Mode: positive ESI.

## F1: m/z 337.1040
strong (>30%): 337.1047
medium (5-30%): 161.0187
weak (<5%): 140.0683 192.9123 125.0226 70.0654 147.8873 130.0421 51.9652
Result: Tentative composition C18H18NaO5+. This scan alone may not settle the call. Retention 0.5 min.

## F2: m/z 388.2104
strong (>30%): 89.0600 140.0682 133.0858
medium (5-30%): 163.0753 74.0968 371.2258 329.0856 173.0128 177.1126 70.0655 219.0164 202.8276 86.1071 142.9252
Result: Tentative composition C22H30NO5+. (p = 0.64). Retention 0.5 min.
Peak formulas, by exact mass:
- 70.0655 C4H8N+
- 74.0968 C4H12N+
- 163.0753 C10H11O2+

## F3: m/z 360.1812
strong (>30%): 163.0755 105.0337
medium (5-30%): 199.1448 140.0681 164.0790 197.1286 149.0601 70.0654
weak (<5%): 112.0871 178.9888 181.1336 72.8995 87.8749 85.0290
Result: Ion formula C20H26NO5+; adduct and structure open. This scan alone may not settle the call. (p = 0.96). Retention 0.6 min.
Peak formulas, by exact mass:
- 70.0654 C4H8N+
- 105.0337 C7H5O+
- 149.0601 C9H9O2+
- 163.0755 C10H11O2+

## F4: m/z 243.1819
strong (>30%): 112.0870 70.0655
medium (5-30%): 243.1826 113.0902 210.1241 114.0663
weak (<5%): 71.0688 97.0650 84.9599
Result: Fragments with one fitting formula: 70.0655 C4H8N+. Often a marker: 70.0655 (proline immonium); isomers are possible. Candidate ion formulas, none certain: C11H23N4O2+ (score 0.42, explains 67%). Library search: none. Retention 0.6 min.

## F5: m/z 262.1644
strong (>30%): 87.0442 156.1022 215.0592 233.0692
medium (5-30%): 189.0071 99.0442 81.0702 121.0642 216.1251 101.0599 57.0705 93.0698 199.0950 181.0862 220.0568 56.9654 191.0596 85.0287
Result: Tentative composition C12H24NO5+. (p = 0.70). Retention 0.7 min.
Peak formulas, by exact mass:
- 57.0705 C4H9+
- 81.0702 C6H9+
- 85.0287 C4H5O2+
- 87.0442 C4H7O2+
- 93.0698 C7H9+
- 99.0442 C5H7O2+
- 101.0599 C5H9O2+
- 121.0642 C8H9O+
- 156.1022 C8H14NO2+
- 181.0862 C10H13O3+

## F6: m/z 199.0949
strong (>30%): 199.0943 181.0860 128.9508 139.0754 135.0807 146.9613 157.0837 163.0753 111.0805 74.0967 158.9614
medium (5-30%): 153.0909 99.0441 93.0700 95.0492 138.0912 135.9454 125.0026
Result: Mass differences fit C2H2O to 157.0837. Fragments with one fitting formula: 135.0807 C9H11O+, 93.0700 C7H9+. No confident formula. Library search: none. Retention 0.7 min.

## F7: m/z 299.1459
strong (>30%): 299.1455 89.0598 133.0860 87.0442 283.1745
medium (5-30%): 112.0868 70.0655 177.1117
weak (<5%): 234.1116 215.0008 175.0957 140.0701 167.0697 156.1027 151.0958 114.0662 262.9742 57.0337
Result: Fragments with one fitting formula: 112.0868 C5H10N3+, 89.0598 C4H9O2+, 87.0442 C4H7O2+, 70.0655 C4H8N+. Often a marker: 89.0598 (polyethylene glycol unit), 70.0655 (proline immonium); isomers are possible. Candidate ion formulas, none certain: C11H19N6O4+ (score 0.23, explains 85%). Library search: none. Retention 0.7 min.

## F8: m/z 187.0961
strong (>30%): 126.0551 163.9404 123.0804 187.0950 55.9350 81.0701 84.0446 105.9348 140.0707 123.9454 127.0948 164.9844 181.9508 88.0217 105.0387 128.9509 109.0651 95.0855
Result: Mass differences fit CH2O2 + H2O to 123.0804. Fragments with one fitting formula: 109.0651 C7H9O+, 95.0855 C7H11+, 81.0701 C6H9+. No confident formula. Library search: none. Retention 0.7 min.

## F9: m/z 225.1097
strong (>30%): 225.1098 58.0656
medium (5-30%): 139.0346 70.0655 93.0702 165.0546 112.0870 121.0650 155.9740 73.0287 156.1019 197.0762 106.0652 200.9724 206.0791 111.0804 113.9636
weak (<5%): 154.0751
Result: Fragments with one fitting formula: 106.0652 C7H8N+, 73.0287 C3H5O2+, 70.0655 C4H8N+, 58.0656 C3H8N+. Often a marker: 70.0655 (proline immonium); isomers are possible. No confident formula. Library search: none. Retention 0.7 min.

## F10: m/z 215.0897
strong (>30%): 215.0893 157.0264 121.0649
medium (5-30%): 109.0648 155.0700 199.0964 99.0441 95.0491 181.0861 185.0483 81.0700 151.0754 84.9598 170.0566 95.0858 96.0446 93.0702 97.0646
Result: Fragments with one fitting formula: 95.0858 C7H11+, 93.0702 C7H9+, 81.0700 C6H9+. No confident formula. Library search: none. Retention 0.7 min.

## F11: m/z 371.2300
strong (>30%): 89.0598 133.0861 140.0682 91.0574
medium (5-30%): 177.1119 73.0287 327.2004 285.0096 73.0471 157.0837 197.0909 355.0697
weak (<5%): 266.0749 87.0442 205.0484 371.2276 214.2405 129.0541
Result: [M+H]+ of C16H34O9; best candidate, uncertain: Octaethylene glycol, OCCOCCOCCOCCOCCOCCOCCOCCO. Likely class: Organooxygen compounds. (p = 0.50). Retention 0.7 min.
Peak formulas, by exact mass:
- 73.0287 C3H5O2+
- 87.0442 C4H7O2+
- 89.0598 C4H9O2+
- 133.0861 C6H13O3+
- 177.1119 C8H17O4+
- 327.2004 C14H31O8+
- 371.2276 C16H35O9+ (precursor)
Chance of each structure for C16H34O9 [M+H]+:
- Octaethylene glycol, OCCOCCOCCOCCOCCOCCOCCOCCO (0.50)
- not listed (0.50)

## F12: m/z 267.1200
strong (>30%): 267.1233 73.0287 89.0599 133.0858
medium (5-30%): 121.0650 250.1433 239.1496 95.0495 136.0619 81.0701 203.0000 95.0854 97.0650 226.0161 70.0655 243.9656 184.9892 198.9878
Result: Fragments with one fitting formula: 97.0650 C6H9O+, 95.0854 C7H11+, 95.0495 C6H7O+, 89.0599 C4H9O2+, 81.0701 C6H9+, 73.0287 C3H5O2+, 70.0655 C4H8N+. Often a marker: 89.0599 (polyethylene glycol unit); isomers are possible. No confident formula. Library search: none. Retention 0.7 min.

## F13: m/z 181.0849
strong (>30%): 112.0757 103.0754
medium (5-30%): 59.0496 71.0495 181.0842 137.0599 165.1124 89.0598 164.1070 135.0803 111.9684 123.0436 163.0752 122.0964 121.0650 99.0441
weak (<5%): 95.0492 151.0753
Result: Ion formula C10H13O3+; adduct and structure open. This scan alone may not settle the call. Retention 0.8 min.

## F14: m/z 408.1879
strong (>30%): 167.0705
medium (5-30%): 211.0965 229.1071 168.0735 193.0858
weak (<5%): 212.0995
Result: [M+NH4]+ of C17H26O10; a weak lead is COc1cc(CC(O)CO)cc(OC)c1OC1OC(CO)C(O)C(O)C1O or something close to it. (p = 0.53). Retention 0.8 min.
Peak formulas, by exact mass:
- 167.0705 C9H11O3+
- 193.0858 C11H13O3+
- 211.0965 C11H15O4+
- 229.1071 C11H17O5+
Chance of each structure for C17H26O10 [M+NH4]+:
- COc1cc(CC(O)CO)cc(OC)c1OC1OC(CO)C(O)C(O)C1O (0.53)
- Todatriol glucoside, COc1cc(CC(O)COC2OC(CO)C(O)C(O)C2O)cc(O)c1OC (0.10)
- COc1cc(CC(O)COC2OC(CO)C(O)C(O)C2O)cc(OC)c1O (0.06)
- not listed (0.31)

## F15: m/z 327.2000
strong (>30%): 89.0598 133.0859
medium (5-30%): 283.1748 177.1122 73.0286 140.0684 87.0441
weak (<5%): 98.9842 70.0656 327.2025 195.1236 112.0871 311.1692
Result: [M+H]+ of C14H30O8; best candidate, uncertain: heptaethylene glycol, OCCOCCOCCOCCOCCOCCOCCO. Likely class: Organooxygen compounds. (p = 0.58). Retention 0.8 min.
Peak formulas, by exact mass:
- 73.0286 C3H5O2+
- 87.0441 C4H7O2+
- 89.0598 C4H9O2+
- 133.0859 C6H13O3+
- 177.1122 C8H17O4+
- 283.1748 C12H27O7+
- 327.2025 C14H31O8+ (precursor)
Chance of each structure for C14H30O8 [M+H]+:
- heptaethylene glycol, OCCOCCOCCOCCOCCOCCOCCO (0.58)
- not listed (0.42)

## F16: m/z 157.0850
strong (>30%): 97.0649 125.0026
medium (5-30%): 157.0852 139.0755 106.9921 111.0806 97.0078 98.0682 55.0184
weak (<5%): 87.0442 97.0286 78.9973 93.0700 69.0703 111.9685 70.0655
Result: Tentative composition C8H13O3+. This scan alone may not settle the call. (p = 0.73). Retention 0.8 min.
Peak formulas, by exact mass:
- 55.0184 C3H3O+
- 87.0442 C4H7O2+
- 97.0649 C6H9O+
- 111.0806 C7H11O+
- 139.0755 C8H11O2+
- 157.0852 C8H13O3+ (precursor)

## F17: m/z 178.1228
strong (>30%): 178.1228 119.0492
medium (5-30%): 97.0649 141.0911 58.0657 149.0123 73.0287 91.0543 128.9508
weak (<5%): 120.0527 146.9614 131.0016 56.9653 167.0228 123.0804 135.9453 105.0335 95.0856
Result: Ion C11H16NO+, likely [M]+ of C11H16NO; structure open. (p = 0.81). Retention 0.8 min.
Peak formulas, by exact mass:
- 58.0657 C3H8N+
- 91.0543 C7H7+
- 95.0856 C7H11+
- 97.0649 C6H9O+
- 105.0335 C7H5O+
- 119.0492 C8H7O+
- 123.0804 C8H11O+
- 178.1228 C11H16NO+ (precursor)
Chance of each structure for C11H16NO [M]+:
- trimethyl(phenacyl)azanium, C[N+](C)(C)CC(=O)c1ccccc1 (0.48)
- not listed (0.52)

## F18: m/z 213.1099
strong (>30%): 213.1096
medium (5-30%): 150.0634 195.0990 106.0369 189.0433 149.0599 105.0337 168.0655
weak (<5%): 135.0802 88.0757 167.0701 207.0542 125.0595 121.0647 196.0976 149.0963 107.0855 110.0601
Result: Mass differences fit H2O to 195.0990. Fragments with one fitting formula: 88.0757 C4H10NO+. No confident formula. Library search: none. Retention 0.8 min.

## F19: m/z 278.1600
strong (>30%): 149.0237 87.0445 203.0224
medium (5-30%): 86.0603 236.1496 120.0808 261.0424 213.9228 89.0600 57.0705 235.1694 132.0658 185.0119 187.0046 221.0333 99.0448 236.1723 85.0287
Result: Tentative composition C12H24NO6+. (p = 0.59). Retention 0.8 min.
Peak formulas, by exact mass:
- 57.0705 C4H9+
- 85.0287 C4H5O2+
- 86.0603 C4H8NO+
- 87.0445 C4H7O2+
- 89.0600 C4H9O2+
- 99.0448 C5H7O2+
- 120.0808 C8H10N+
- 132.0658 C5H10NO3+
- 149.0237 C8H5O3+
- 236.1496 C10H22NO5+

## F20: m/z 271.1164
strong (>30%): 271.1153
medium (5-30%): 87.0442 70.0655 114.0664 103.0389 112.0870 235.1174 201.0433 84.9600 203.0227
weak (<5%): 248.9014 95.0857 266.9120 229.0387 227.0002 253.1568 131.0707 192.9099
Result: Fragments with one fitting formula: 131.0707 C6H11O3+, 103.0389 C4H7O3+, 95.0857 C7H11+, 87.0442 C4H7O2+, 70.0655 C4H8N+. Often a marker: 70.0655 (proline immonium); isomers are possible. No confident formula. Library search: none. Retention 0.8 min.

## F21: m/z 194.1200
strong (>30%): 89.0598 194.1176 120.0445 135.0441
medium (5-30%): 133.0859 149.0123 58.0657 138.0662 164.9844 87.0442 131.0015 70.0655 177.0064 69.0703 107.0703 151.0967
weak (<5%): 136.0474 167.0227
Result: Ion C11H16NO2+, likely [M+H]+ of C11H15NO2; structure open. (p = 0.83). Retention 0.8 min.
Peak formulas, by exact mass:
- 58.0657 C3H8N+
- 69.0703 C5H9+
- 70.0655 C4H8N+
- 87.0442 C4H7O2+
- 120.0445 C7H6NO+
- 135.0441 C8H7O2+
- 194.1176 C11H16NO2+ (precursor)

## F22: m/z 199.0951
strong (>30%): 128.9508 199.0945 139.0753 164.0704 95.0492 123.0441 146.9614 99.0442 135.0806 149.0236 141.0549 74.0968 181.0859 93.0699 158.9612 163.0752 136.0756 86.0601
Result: Mass differences fit 2 H2O to 163.0752, C2H4O2 to 139.0753. Fragments with one fitting formula: 141.0549 C7H9O3+, 93.0699 C7H9+. No confident formula. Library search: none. Retention 0.8 min.

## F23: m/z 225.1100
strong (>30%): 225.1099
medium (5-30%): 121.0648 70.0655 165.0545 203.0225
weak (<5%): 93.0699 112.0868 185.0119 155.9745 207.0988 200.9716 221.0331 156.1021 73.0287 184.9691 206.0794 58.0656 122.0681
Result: Mass differences fit H2O to 207.0988. Fragments with one fitting formula: 73.0287 C3H5O2+, 70.0655 C4H8N+, 58.0656 C3H8N+. Often a marker: 70.0655 (proline immonium); isomers are possible. No confident formula. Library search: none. Retention 0.9 min.

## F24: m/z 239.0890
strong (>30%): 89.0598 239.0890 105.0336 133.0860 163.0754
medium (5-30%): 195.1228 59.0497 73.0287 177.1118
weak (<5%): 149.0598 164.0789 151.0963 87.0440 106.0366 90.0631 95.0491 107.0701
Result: Tentative composition C10H16NaO5+. This scan alone may not settle the call. (p = 0.80). Retention 0.9 min.
Peak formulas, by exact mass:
- 59.0497 C3H7O+
- 73.0287 C3H5O2+
- 87.0440 C4H7O2+
- 89.0598 C4H9O2+
- 105.0336 C7H5O+
- 133.0860 C6H13O3+
- 149.0598 C9H9O2+
- 151.0963 C6H15O4+
- 163.0754 C10H11O2+
- 239.0890 C10H16NaO5+ (precursor)

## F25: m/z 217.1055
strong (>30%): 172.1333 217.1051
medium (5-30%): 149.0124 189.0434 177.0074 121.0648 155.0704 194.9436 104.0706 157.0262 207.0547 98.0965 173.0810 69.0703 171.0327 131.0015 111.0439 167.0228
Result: Tentative composition C9H14N4NaO+. This scan alone may not settle the call. Some main peaks are unassigned, so the spectrum may be mixed. Retention 0.9 min.

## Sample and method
Source: Homo sapiens
Acquired on: Q Exactive
Study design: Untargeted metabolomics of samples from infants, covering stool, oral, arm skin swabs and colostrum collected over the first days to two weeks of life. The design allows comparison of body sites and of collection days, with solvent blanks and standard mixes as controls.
Material: feces
Time: day 2
Method: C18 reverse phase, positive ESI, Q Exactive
Extract: ethanol-water (9:1)
